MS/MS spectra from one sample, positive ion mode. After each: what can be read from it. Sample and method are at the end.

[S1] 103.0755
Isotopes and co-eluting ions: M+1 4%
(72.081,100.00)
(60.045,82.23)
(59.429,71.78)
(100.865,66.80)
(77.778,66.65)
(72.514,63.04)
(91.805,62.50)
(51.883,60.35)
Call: C5H11O2+; most likely C5H10O2 as [M+H]+. No structure assigned. Much of the strong signal is not assigned to this ion. Observed at 418 s. Collision energy 35.

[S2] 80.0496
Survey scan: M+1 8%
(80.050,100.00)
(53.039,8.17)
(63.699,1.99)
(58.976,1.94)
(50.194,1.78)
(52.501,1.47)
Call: Ion formula C5H6N+; adduct and structure open. This scan alone may not settle the call. Observed at 416 s. Collision energy 35.
Assigned peaks: 53.039 C4H5+ (loss of HCN); 80.050 precursor

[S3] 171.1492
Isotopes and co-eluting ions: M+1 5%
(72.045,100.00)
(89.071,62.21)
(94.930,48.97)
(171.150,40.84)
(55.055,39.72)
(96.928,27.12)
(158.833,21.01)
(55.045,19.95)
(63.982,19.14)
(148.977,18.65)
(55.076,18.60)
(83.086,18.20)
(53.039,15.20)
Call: Tentatively 3-Cyclohexyl-1,1-dimethylurea, CN(C)C(=O)NC1CCCCC1 (C9H18N2O, [M+H]+). Observed at 420 s. Collision energy 35.
Structure candidates for C9H18N2O [M+H]+, most likely first: 3-Cyclohexyl-1,1-dimethylurea, CN(C)C(=O)NC1CCCCC1: 57%; N,N,4,4,6-pentamethyl-5,6-dihydro-1,3-oxazin-2-amine, CC1CC(C)(C)N=C(N(C)C)O1: 5%; none of these: 38%
Assigned peaks: 53.039 C4H5+; 55.055 C4H7+; 72.045 C3H6NO+ (loss of C6H13N); 83.086 C6H11+ (loss of C3H8N2O); 89.071 C3H9N2O+ (loss of C6H10); 171.150 precursor

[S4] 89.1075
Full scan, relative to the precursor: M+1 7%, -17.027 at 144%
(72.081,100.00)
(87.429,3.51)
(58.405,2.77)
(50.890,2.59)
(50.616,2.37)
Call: C4H13N2+; most likely C4H12N2 as [M+H]+. No structure assigned. Likely class: Organonitrogen compounds. This scan alone may not settle the call. Observed at 417 s. Collision energy 35.
Structure candidates for C4H12N2 [M+H]+, most likely first: Putrescine, NCCCCN: 30%; 1,1-Dimethylethylenediamine, CN(C)CCN: 6%; none of these: 64%
Assigned peaks: 72.081 C4H10N+ (loss of NH3)

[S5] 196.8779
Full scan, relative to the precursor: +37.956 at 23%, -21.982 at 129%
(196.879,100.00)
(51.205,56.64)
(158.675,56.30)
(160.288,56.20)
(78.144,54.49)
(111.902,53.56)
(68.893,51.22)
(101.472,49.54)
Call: Likely inorganic or metal-containing ion. This scan alone may not settle the call. Observed at 418 s. Collision energy 35.

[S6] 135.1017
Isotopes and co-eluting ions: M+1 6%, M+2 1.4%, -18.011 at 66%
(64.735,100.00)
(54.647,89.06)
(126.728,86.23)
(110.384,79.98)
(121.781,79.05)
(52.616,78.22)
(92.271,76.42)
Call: Ion formula C6H15O3+; adduct and structure open. This scan alone may not settle the call. Much of the strong signal is not assigned to this ion. Observed at 417 s. Collision energy 35.

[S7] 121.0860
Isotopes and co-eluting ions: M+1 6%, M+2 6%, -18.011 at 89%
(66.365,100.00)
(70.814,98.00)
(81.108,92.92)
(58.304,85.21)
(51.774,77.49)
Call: Ion formula C5H13O3+; adduct and structure open. This ion alone may not settle the call. Much of the strong signal is not assigned to this ion. Observed at 418 s. Collision energy 35.

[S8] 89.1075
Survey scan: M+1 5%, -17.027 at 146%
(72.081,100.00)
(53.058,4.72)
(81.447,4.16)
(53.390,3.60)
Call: C4H13N2+; most likely C4H12N2 as [M+H]+. No structure assigned. Likely class: Organonitrogen compounds. This scan alone may not settle the call. Observed at 422 s. Collision energy 35.
Structure candidates for C4H12N2 [M+H]+, most likely first: Putrescine, NCCCCN: 14%; N-Ethylethylenediamine, CCNCCN: 4%; 1,1-Dimethylethylenediamine, CN(C)CCN: 4%; 3-aminopropyl(methanidyl)azanium, [CH2-][NH2+]CCCN: 3%; none of these: 75%
Assigned peaks: 72.081 C4H10N+ (loss of NH3)

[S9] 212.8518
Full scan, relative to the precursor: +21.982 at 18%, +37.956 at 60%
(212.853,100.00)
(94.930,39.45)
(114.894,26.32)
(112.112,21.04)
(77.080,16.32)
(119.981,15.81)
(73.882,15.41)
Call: Likely inorganic or metal-containing ion. Observed at 421 s. Collision energy 35.

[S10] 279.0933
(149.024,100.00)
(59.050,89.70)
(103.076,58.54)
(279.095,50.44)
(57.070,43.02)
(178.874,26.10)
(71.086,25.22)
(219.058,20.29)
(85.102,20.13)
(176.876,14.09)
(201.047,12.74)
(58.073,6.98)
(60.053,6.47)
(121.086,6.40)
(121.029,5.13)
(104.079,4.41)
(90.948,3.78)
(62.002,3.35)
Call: Ion formula probably C18H16OP+. The spectrum may be mixed. Observed at 422 s. Collision energy 35.

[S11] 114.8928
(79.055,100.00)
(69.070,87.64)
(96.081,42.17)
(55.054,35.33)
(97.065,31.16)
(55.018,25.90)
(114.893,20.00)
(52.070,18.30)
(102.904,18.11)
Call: No annotation. The spectrum may be mixed. Observed at 422 s. Collision energy 35.

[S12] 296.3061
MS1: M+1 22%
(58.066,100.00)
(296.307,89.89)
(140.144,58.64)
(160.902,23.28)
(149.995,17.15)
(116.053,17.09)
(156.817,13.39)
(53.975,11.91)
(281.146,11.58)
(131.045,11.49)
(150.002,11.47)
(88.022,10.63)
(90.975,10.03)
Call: Ion formula probably C18H38N3+. Observed at 420 s. Collision energy 35.
Assigned peaks: 58.066 C3H8N+; 140.144 C9H18N+; 296.307 precursor

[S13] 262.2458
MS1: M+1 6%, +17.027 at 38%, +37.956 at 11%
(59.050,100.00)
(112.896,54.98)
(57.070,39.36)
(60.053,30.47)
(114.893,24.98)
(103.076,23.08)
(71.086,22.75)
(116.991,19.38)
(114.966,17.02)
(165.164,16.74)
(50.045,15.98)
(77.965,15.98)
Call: Tentatively 1-[2-(2-methoxyethoxy)ethoxy]decane, CCCCCCCCCCOCCOCCOC or a related isomer (C15H32O3, [M+H]+). Likely class: Organooxygen compounds. The selected precursor is its M+1 isotope peak. Observed at 416 s. Collision energy 35.

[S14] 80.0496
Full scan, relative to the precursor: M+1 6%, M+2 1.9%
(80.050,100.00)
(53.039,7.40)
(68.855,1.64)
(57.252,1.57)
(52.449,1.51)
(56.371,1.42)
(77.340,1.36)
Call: Ion formula C5H6N+; adduct and structure open. This scan alone may not settle the call. Observed at 421 s. Collision energy 35.

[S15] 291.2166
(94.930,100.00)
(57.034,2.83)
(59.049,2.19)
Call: Ion formula probably C15H31O5+. This scan alone may not settle the call. Much of the strong signal is not assigned to this ion. The spectrum may be mixed. Observed at 422 s. Collision energy 35.

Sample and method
Source: Vibrio cholerae
Acquired on: Thermo Fusion Orbitrap
Study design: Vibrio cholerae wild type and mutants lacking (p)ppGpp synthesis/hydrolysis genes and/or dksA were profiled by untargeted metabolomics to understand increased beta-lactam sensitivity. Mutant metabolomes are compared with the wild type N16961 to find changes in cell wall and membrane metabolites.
Strain: N16961 background
Method: hilic pos
Material: bacterial cells
This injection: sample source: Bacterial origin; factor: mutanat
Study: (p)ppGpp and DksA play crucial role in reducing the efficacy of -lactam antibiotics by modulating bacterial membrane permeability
